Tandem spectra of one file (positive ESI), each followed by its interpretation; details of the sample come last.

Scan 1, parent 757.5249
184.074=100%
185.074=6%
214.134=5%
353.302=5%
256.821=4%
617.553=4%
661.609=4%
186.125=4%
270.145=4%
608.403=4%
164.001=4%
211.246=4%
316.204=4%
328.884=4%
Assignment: Tentative composition C39H79KN2O7P+. Another ion of the same compound would help confirm this. Eluted at 586 s.

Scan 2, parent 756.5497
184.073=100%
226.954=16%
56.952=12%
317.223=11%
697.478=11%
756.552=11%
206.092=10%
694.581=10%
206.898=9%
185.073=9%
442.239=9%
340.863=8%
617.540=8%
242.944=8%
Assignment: Probably PC 34:3, C42H78NO8P, as [M+H]+. Eluted at 792 s.
Peak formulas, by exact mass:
756.552 precursor
697.478 C39H70O8P+ (loss of C3H9N)
442.239 C22H37NO6P+
317.223 C17H34O3P+
184.073 C5H15NO4P+

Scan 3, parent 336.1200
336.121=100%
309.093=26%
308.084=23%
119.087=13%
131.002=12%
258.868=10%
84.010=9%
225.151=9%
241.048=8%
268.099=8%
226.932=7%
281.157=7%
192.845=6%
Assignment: Tentative composition C18H19NNaO4+. Eluted at 352 s.

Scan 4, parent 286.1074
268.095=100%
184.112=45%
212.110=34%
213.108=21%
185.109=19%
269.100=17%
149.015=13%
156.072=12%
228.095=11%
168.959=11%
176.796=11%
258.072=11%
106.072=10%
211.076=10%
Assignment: Likely formula C16H15NO4 ([M+H]+, ion C16H16NO4+). Some main peaks are unassigned, so the spectrum may be mixed. Eluted at 328 s.

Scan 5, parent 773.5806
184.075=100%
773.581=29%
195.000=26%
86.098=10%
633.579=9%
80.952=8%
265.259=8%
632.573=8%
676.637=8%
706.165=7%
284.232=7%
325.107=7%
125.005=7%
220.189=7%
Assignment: Likely formula C42H78NO8P ([M+NH4]+, ion C42H82N2O8P+). Likely class: Glycerophospholipids. Eluted at 517 s.
Peak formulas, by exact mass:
632.573 C37H79NO4P+

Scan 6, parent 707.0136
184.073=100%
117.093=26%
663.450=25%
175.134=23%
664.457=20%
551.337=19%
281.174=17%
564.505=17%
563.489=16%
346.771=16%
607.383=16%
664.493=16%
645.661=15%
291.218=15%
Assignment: No annotation. Eluted at 567 s.

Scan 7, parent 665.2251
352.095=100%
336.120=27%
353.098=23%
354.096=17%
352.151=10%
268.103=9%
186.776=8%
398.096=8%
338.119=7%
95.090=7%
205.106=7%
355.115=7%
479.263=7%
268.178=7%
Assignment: Tentative composition C36H38KN2O8+. Another ion of the same compound would help confirm this. Eluted at 357 s.
Peak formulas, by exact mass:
398.096 C26H17KNO+
352.151 C16H27KNO5+
336.120 C15H23KNO5+
268.103 C9H18NO8+
205.106 C9H17O5+

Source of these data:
Mass spectrometer: maXis
Study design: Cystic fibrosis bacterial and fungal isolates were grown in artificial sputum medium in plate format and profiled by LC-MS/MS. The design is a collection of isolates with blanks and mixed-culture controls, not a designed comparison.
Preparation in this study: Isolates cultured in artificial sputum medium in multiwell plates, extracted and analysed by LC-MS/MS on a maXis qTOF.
Run type: pooled QC
Project: CF Strains ASM Media
MassIVE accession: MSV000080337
